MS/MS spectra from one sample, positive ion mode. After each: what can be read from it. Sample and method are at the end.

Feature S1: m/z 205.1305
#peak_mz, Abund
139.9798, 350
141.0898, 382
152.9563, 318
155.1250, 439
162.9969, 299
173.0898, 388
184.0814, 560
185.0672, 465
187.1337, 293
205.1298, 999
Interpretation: Ion formula probably C10H18N2NaO+. A better scan would help confirm this. Much of the strong signal is not assigned to this ion. RT = 3.4 min

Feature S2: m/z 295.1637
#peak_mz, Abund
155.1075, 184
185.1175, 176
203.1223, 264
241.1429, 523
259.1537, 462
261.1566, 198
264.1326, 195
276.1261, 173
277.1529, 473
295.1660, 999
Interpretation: Losses from the precursor: H2O to 277.1529. Small ions: 155.1075 C9H15O2+. No formula scored well. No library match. RT = 3.4 min

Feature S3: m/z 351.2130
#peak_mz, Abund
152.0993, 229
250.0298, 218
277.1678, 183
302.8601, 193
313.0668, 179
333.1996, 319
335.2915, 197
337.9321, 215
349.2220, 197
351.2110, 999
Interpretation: Ion formula probably C18H32NaO5+. This spectrum alone may not be enough to confirm it. Much of the strong signal is not assigned to this ion. RT = 3.5 min

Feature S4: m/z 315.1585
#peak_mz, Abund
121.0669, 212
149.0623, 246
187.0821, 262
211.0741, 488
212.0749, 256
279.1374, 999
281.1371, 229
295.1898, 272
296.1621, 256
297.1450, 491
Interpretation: Ion C19H23O4+, likely [M+H]+ of C19H22O4; structure open. Much of the strong signal is not assigned to this ion. RT = 3.5 min

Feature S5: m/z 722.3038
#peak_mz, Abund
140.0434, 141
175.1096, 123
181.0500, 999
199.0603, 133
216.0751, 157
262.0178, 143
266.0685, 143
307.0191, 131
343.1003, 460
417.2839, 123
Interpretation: Ion formula probably C35H48NO15+. This ion alone may not settle the call. Confidence 0.64. RT = 3.6 min.
Annotated peaks: 181.0500 C9H9O4+; 199.0603 C9H11O5+; 262.0178 C8H8NO9+; 343.1003 C15H19O9+; 417.2839 C22H41O7+

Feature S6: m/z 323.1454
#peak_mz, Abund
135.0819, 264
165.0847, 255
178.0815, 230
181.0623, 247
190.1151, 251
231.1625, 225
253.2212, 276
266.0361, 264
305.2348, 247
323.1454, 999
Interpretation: No formula scored well. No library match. RT = 3.6 min

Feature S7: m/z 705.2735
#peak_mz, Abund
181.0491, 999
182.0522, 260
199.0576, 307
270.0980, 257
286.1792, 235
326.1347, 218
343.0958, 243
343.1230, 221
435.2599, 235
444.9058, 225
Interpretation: Ion C35H45O15+, likely [M+H]+ of C35H44O15; structure open. A better scan would help confirm this. Confidence 0.91. RT = 3.6 min.
Annotated peaks: 181.0491 C9H9O4+; 343.0958 C22H15O4+; 343.1230 C12H23O11+
Possible structures for C35H44O15 [M+H]+ (probability): COc1cc(CC(CO)C(CO)Cc2ccc(OC3OC(COC(=O)c4cc(OC)c(O)c(OC)c4)C(O)C(O)C3O)c(OC)c2)ccc1O (in silico), p=0.14; not listed, p=0.86

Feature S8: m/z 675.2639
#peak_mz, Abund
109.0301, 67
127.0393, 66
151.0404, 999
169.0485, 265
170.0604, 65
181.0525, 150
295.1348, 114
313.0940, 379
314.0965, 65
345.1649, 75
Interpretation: Ion formula probably C34H43O14+. RT = 3.6 min

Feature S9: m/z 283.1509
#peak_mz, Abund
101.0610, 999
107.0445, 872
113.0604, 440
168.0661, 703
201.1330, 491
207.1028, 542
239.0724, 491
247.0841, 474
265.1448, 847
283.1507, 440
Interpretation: Small ions: 101.0610 C5H9O2+. No formula scored well. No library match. RT = 3.6 min

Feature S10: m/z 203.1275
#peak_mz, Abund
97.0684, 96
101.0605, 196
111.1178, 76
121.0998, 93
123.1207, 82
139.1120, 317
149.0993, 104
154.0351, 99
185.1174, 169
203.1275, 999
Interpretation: Ion C10H19O4+, likely [M+H]+ of C10H18O4; structure open. RT = 3.6 min

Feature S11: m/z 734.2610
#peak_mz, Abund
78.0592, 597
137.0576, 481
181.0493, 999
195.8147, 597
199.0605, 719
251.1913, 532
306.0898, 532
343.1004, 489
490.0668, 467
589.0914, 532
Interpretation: Ion formula probably C35H44NO16+. A better scan would help confirm this. Confidence 0.71. RT = 3.7 min.
Annotated peaks: 181.0493 C9H9O4+; 199.0605 C9H11O5+; 306.0898 C22H12NO+; 343.1004 C15H19O9+

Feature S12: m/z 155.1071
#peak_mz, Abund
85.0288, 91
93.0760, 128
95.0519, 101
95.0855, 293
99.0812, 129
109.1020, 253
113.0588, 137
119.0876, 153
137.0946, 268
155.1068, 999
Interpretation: Ion C9H15O2+, likely [M+H]+ of C9H14O2; structure open. A better scan would help confirm this. Confidence 0.70. RT = 3.7 min.
Annotated peaks: 85.0288 C4H5O2+ loss of C5H10; 95.0855 C7H11+ loss of C2H4O2; 99.0812 C6H11O+ loss of C3H4O; 109.1020 C8H13+ loss of CH2O2; 113.0588 C6H9O2+ loss of C3H6; 137.0946 C9H13O+ loss of H2O; 155.1068 precursor
Possible structures for C9H14O2 [M+H]+ (probability): Octahydrocoumarin, trans-(-)-, O=C1CCC2CCCCC2O1, p=0.15; 2-butyl-2,3-dihydropyran-6-one, CCCCC1CC=CC(=O)O1, p=0.06; 2-nonen-4-olide, CCCCCC1C=CC(=O)O1, p=0.05; not listed, p=0.74

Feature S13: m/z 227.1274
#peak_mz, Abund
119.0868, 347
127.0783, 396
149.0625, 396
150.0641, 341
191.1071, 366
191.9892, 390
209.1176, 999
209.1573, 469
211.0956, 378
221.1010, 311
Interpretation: Composition C12H19O4+; not identified further. A better scan would help confirm this. Much of the strong signal is not assigned to this ion. RT = 3.7 min

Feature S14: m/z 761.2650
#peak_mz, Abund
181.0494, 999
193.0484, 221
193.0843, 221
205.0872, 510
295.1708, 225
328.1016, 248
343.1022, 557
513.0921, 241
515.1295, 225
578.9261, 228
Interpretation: Ion formula probably C37H45O17+. This ion alone may not settle the call. Confidence 0.77. RT = 3.7 min.
Annotated peaks: 181.0494 C9H9O4+; 193.0484 C10H9O4+; 193.0843 C11H13O3+; 205.0872 C12H13O3+; 295.1708 C20H23O2+; 343.1022 C15H19O9+

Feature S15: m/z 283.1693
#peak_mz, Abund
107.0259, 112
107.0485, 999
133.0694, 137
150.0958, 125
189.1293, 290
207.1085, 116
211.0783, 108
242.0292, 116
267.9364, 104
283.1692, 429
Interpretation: Ion formula probably C19H23O2+. RT = 3.7 min

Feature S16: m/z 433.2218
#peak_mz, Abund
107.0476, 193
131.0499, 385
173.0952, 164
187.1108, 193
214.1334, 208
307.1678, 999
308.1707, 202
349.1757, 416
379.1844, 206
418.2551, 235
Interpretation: Ion formula probably C24H33O7+. A better scan would help confirm this. RT = 3.7 min

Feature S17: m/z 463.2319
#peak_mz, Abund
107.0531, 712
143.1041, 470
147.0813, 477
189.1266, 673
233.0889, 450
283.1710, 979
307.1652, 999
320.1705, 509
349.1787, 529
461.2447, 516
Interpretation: Ion formula probably C25H35O8+. A better scan would help confirm this. Much of the strong signal is not assigned to this ion. RT = 3.7 min

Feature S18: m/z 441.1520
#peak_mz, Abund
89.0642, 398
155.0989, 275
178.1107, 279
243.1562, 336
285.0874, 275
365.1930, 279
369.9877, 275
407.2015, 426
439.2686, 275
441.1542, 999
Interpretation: Ion formula probably C22H26NaO8+. This ion alone may not settle the call. Much of the strong signal is not assigned to this ion. RT = 3.7 min

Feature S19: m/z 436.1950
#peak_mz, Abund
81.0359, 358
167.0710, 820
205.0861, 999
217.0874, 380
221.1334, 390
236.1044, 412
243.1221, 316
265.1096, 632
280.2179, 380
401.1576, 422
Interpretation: Ion formula probably C22H30NO8+. RT = 3.8 min

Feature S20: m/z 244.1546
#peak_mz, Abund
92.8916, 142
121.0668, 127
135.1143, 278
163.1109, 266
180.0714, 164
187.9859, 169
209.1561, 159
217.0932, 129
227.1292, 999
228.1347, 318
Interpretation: Ion formula probably C12H22NO4+. RT = 3.8 min

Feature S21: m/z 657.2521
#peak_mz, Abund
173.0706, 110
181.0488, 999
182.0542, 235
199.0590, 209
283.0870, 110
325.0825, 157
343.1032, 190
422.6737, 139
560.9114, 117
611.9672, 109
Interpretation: Ion formula probably C34H41O13+. This ion alone may not settle the call. Confidence 0.77. RT = 3.8 min.
Annotated peaks: 181.0488 C9H9O4+; 199.0590 C9H11O5+; 343.1032 C15H19O9+

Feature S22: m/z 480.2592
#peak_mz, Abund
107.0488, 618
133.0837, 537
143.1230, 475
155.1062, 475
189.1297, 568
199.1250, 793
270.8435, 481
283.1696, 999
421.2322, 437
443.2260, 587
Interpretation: Ion formula probably C25H38NO8+. This spectrum alone may not be enough to confirm it. Much of the strong signal is not assigned to this ion. RT = 3.8 min

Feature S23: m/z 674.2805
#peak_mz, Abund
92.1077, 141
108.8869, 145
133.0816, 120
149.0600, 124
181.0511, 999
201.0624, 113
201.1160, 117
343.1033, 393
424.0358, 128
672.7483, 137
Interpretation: Ion formula probably C34H44NO13+. A better scan would help confirm this. Confidence 0.80. RT = 3.8 min.
Annotated peaks: 149.0600 C9H9O2+; 343.1033 C15H19O9+

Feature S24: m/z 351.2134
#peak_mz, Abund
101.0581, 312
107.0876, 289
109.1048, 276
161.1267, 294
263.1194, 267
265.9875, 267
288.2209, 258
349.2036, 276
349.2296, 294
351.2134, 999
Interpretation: Ion formula probably C20H31O5+. A better scan would help confirm this. Much of the strong signal is not assigned to this ion. RT = 3.8 min

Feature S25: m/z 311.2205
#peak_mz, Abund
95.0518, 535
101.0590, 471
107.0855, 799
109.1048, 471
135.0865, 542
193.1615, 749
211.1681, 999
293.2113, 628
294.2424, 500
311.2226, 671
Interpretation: Composition C18H31O4+; not identified further. A better scan would help confirm this. Much of the strong signal is not assigned to this ion. RT = 3.9 min

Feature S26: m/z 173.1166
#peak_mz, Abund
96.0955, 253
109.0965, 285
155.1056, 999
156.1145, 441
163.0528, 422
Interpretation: Ion C9H17O3+, likely [M+H]+ of C9H16O3; structure open. Confidence 0.83. RT = 3.9 min.
Annotated peaks: 155.1056 C9H15O2+ loss of H2O
Possible structures for C9H16O3 [M+H]+ (probability): FA 9:1+1O, O=CCCCCCCCC(=O)O, p=0.19; 3-(2-hydroxypropyl)-4,5-dimethyloxolan-2-one, CC(O)CC1C(=O)OC(C)C1C, p=0.11; 8-oxo-nonanoic acid, CC(=O)CCCCCCC(=O)O, p=0.03; not listed, p=0.67

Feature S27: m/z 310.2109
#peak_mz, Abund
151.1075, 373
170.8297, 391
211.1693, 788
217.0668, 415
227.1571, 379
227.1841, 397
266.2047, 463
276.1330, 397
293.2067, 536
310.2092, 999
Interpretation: No formula scored well. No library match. RT = 3.9 min

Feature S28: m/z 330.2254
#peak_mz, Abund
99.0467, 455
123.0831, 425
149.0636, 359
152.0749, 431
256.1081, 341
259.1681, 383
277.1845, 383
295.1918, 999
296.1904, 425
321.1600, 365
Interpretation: Ion formula probably C17H32NO5+. A better scan would help confirm this. Much of the strong signal is not assigned to this ion. RT = 3.9 min

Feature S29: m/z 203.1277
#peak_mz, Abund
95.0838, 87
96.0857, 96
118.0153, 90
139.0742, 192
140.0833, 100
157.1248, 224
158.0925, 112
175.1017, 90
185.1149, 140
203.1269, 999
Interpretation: Composition C10H19O4+; not identified further. A better scan would help confirm this. RT = 4.0 min

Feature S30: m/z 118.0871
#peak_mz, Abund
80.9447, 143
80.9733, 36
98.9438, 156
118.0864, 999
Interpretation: Composition C5H12NO2+; not identified further. A better scan would help confirm this. RT = 4.0 min

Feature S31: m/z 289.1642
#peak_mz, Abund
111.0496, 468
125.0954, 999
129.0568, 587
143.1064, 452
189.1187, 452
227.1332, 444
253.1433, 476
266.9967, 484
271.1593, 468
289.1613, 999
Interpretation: Losses from the precursor: 2 H2O to 253.1433, C6H10O4 to 143.1064. No formula scored well. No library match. RT = 4.0 min

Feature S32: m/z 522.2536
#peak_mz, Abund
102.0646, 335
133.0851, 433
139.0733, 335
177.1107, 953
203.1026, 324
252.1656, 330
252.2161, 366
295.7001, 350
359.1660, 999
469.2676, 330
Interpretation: Small ions: 102.0646 C3H8N3O+. No formula scored well. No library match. RT = 4.1 min

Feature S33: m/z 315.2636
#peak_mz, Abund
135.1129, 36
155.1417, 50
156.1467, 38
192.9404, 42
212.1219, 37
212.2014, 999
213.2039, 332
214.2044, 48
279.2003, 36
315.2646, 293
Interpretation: Composition C17H35N2O3+; not identified further. A better scan would help confirm this. Confidence 0.97. RT = 4.1 min.
Annotated peaks: 155.1417 C10H19O+; 212.2014 C13H26NO+; 315.2646 precursor
Possible structures for C17H34N2O3 [M+H]+ (probability): 2-[3-(decanoylamino)propyl-dimethylazaniumyl]acetate, CCCCCCCCCC(=O)NCCC[N+](C)(C)CC(=O)[O-], p=0.48; not listed, p=0.52

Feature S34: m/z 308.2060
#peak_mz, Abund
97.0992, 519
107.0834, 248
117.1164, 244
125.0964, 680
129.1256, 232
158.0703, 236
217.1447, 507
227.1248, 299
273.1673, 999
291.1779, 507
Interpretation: Ion formula probably C14H30NO6+. A better scan would help confirm this. Confidence 0.83. RT = 4.1 min.
Annotated peaks: 125.0964 C8H13O+; 217.1447 C11H21O4+ loss of C3H9NO2; 273.1673 C14H25O5+ loss of H2O + NH3; 291.1779 C14H27O6+ loss of NH3

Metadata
Organism or sample type: Homo sapiens
Mass spectrometer: maXis
Material: skin swab, Arm
Method: C18 positive ESI, maXis Q-TOF
Time: week 5.5
Clinical group: healthy
Treatment: common beauty products applied
Title: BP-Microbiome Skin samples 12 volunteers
